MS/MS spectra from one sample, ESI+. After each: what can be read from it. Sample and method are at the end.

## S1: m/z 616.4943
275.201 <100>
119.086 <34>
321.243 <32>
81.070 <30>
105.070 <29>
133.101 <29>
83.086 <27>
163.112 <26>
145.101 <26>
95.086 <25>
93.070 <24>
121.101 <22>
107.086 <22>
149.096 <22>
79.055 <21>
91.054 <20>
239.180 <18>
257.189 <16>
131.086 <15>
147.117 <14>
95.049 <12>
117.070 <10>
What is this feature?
Tentative formulas, best first: C38H66NO5+ (score 0.86, explains 100%). The first would be C38H62O5 as [M+NH4]+. If C38H66NO5+: assigned ions: 321.243 C20H33O3+, 275.201 C18H27O2+, 257.189 C18H25O+, 239.180 C18H23+, 163.112 C11H15O+, 149.096 C10H13O+, 147.117 C11H15+, 145.101 C11H13+, 133.101 C10H13+, 131.086 C10H11+, 121.101 C9H13+, 119.086 C9H11+, 117.070 C9H9+, 107.086 C8H11+, 105.070 C8H9+, 95.086 C7H11+, 95.049 C6H7O+, 93.070 C7H9+, 91.054 C7H7+, 83.086 C6H11+, 81.070 C6H9+, 79.055 C6H7+. It comes off at 14.1 min.

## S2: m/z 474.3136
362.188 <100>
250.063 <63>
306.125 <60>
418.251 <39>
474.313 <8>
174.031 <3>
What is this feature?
Tentative composition C28H45NO3P+. Class: Benzene and substituted derivatives. It comes off at 14.2 min.
Possible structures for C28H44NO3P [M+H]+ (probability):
CC(C)(C)c1ccc(OP(N)(=O)Oc2ccc(C(C)(C)C)cc2C(C)(C)C)c(C(C)(C)C)c1 (in silico), p=0.18
not listed, p=0.82
Peak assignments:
m/z 474.313 C28H45NO3P+ precursor
m/z 418.251 C24H37NO3P+
m/z 362.188 C20H29NO3P+
m/z 306.125 C16H21NO3P+
m/z 250.063 C12H13NO3P+

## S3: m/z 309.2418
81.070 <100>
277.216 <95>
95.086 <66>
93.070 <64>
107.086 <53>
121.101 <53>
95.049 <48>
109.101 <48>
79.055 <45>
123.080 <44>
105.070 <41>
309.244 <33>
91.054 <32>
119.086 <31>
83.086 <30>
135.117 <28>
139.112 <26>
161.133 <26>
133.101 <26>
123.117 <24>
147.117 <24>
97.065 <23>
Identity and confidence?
Probably FA 18:3;O methyl ester, C19H32O3, as [M+H]+. It comes off at 14.2 min.
Peak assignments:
m/z 309.244 C19H33O3+ precursor
m/z 277.216 C18H29O2+
m/z 161.133 C12H17+
m/z 147.117 C11H15+
m/z 139.112 C9H15O+
m/z 135.117 C10H15+
m/z 133.101 C10H13+
m/z 123.117 C9H15+
m/z 123.080 C8H11O+
m/z 121.101 C9H13+
m/z 119.086 C9H11+
m/z 109.101 C8H13+
m/z 107.086 C8H11+
m/z 105.070 C8H9+
m/z 97.065 C6H9O+
m/z 95.086 C7H11+
m/z 95.049 C6H7O+
m/z 93.070 C7H9+
m/z 91.054 C7H7+
m/z 83.086 C6H11+
m/z 81.070 C6H9+
m/z 79.055 C6H7+

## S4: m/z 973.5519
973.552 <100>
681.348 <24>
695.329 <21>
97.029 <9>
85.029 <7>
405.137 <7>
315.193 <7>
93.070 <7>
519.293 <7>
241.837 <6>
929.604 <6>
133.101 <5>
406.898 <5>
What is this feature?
Small ions: 133.101 C10H13+, 97.029 C5H5O2+, 93.070 C7H9+, 85.029 C4H5O2+. It comes off at 14.2 min.

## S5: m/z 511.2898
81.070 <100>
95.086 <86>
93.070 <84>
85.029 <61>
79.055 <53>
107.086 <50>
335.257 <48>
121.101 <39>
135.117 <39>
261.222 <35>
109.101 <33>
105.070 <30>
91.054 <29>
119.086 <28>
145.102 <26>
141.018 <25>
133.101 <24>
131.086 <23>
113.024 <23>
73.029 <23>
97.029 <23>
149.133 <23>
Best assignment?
Tentative composition C27H43O9+. It comes off at 14.2 min.
Peak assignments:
m/z 335.257 C21H35O3+
m/z 261.222 C18H29O+
m/z 149.133 C11H17+
m/z 145.102 C11H13+
m/z 141.018 C6H5O4+
m/z 135.117 C10H15+
m/z 133.101 C10H13+
m/z 131.086 C10H11+
m/z 121.101 C9H13+
m/z 119.086 C9H11+
m/z 113.024 C5H5O3+
m/z 109.101 C8H13+
m/z 107.086 C8H11+
m/z 105.070 C8H9+
m/z 97.029 C5H5O2+
m/z 95.086 C7H11+
m/z 93.070 C7H9+
m/z 91.054 C7H7+
m/z 85.029 C4H5O2+
m/z 81.070 C6H9+
m/z 79.055 C6H7+
m/z 73.029 C3H5O2+

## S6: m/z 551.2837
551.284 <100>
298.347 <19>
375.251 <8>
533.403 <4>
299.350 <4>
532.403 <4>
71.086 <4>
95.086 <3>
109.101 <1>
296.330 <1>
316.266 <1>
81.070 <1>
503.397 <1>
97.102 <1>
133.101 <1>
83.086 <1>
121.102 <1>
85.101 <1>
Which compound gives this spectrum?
Tentative composition C27H44NaO10+. This scan alone may not settle the call. It comes off at 14.2 min.

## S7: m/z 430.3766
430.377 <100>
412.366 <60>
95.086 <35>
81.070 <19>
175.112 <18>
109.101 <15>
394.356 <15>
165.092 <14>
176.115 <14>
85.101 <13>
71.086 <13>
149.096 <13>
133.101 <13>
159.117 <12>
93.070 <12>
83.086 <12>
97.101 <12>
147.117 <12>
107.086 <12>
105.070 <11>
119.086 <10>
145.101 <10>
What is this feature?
The ion is C29H49O2+. Class: Prenol lipids. What was isolated is the M+1 isotope of that ion. It comes off at 14.3 min.

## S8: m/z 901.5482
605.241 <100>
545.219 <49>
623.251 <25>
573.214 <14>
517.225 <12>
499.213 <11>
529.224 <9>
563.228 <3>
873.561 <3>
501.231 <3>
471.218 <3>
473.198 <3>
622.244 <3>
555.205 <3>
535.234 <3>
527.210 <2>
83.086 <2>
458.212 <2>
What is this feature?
Ion C55H73N4O7+, likely [M+H]+ of C55H72N4O7; structure open. It comes off at 14.3 min.
Possible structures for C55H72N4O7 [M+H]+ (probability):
C=Cc1c(C)c2cc3nc(c4c5[nH]c(cc6nc(cc1[nH]2)C(C=O)=C6CC)c(C)c5C(=O)C4(O)C(=O)OC)C(CCC(=O)OCC=C(C)CCCC(C)CCCC(C)CCCC(C)C)C3C, p=0.30
C=Cc1c(C)c2cc3nc(c4c5[nH]c(cc6nc(cc1[nH]2)C(C=O)=C6CC)c(C)c5C(=O)C4C(=O)OC)C(CCC(=O)OCC=C(C)CCCC(C)CCCC(C)CCCC(C)C)C3(C)O (in silico), p=0.03
not listed, p=0.67
Peak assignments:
m/z 623.251 C35H35N4O7+
m/z 605.241 C35H33N4O6+
m/z 573.214 C34H29N4O5+
m/z 545.219 C33H29N4O4+

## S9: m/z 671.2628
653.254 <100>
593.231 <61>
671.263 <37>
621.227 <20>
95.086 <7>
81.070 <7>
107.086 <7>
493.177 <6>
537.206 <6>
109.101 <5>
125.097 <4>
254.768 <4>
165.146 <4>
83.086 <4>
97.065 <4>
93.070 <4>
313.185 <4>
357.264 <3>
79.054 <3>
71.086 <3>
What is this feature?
Losses from the precursor: H2O to 653.254. Tentative formulas, best first: C42H39O8+ (score 0.77, explains 89%). The first would be C42H38O8 as [M+H]+. If C42H39O8+: fragments: 653.254 C42H37O7+, 621.227 C41H33O6+, 593.231 C40H33O5+, 537.206 C37H29O4+, 125.097 C8H13O+, 109.101 C8H13+, 107.086 C8H11+, 95.086 C7H11+, 81.070 C6H9+. It comes off at 14.3 min.

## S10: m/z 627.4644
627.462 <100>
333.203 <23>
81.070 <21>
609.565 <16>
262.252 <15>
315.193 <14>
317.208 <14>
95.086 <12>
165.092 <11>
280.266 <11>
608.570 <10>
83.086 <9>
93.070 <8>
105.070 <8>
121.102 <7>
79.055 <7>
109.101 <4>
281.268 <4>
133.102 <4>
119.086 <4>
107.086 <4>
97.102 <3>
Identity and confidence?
The ion is C39H63O6+. This scan alone may not settle the call. It comes off at 14.4 min.

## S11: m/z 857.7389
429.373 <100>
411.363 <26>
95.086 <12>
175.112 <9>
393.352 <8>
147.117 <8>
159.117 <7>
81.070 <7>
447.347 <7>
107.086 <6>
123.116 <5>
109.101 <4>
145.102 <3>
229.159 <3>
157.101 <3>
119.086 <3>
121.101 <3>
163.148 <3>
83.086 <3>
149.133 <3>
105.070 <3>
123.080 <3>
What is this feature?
Tentative composition C58H97O4+. Another ion of the same compound would help confirm this. It comes off at 14.4 min.
Peak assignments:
m/z 447.347 C28H47O4+
m/z 429.373 C29H49O2+
m/z 411.363 C29H47O+
m/z 393.352 C29H45+
m/z 175.112 C12H15O+
m/z 159.117 C12H15+
m/z 147.117 C11H15+
m/z 123.116 C9H15+
m/z 107.086 C8H11+
m/z 95.086 C7H11+
m/z 81.070 C6H9+

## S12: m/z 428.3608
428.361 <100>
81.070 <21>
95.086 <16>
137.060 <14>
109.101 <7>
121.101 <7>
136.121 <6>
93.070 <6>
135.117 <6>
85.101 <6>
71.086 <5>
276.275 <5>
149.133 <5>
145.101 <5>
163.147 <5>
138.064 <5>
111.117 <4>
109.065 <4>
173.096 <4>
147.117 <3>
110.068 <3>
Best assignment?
Ion C29H47O2+, likely [M+H]+ of C29H46O2; structure open. Class: Steroids and steroid derivatives. What was isolated is the M+1 isotope of that ion. It comes off at 14.4 min.

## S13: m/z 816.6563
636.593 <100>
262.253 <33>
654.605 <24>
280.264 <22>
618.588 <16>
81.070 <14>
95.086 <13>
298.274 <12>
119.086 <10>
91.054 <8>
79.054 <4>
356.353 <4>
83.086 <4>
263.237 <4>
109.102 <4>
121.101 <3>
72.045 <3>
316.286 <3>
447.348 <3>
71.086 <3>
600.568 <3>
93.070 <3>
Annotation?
Tentatively the lipid HexCer 40:1;O4 (C46H89NO10, [M+H]+). It comes off at 14.5 min.
Peak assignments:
m/z 654.605 C40H80NO5+
m/z 636.593 C40H78NO4+
m/z 356.353 C22H46NO2+
m/z 298.274 C18H36NO2+
m/z 280.264 C18H34NO+
m/z 262.253 C18H32N+
m/z 119.086 C9H11+
m/z 95.086 C7H11+
m/z 91.054 C7H7+
m/z 81.070 C6H9+
m/z 79.054 C6H7+

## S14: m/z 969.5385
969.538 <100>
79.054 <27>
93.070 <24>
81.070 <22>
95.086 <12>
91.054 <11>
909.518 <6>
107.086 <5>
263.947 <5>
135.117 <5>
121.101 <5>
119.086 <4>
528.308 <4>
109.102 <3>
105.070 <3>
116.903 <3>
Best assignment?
Tentative composition C56H74N4NaO9+. Another ion of the same compound would help confirm this. It comes off at 14.6 min.
Peak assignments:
m/z 969.538 C56H74N4NaO9+ precursor
m/z 135.117 C10H15+
m/z 121.101 C9H13+
m/z 119.086 C9H11+
m/z 109.102 C8H13+
m/z 107.086 C8H11+
m/z 105.070 C8H9+
m/z 95.086 C7H11+
m/z 93.070 C7H9+
m/z 91.054 C7H7+
m/z 81.070 C6H9+
m/z 79.054 C6H7+

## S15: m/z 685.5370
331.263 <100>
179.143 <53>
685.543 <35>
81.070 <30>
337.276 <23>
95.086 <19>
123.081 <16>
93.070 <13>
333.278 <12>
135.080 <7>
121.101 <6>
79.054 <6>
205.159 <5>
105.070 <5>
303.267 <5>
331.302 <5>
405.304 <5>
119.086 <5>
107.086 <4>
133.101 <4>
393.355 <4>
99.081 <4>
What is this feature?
Small ions: 121.101 C9H13+, 95.086 C7H11+, 93.070 C7H9+, 81.070 C6H9+, 79.054 C6H7+. It comes off at 14.7 min.

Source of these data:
Organism or sample type: Solanum lycopersicum
MS platform: Q Exactive
Study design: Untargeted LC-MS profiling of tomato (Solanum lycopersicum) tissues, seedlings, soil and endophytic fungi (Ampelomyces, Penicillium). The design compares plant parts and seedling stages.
Run details: extract: methanol-water (1:1); method: Scherzo column, positive ESI, Q Exactive; material: Mesocarp
Data set: Tomato Endophyte Positive Mode
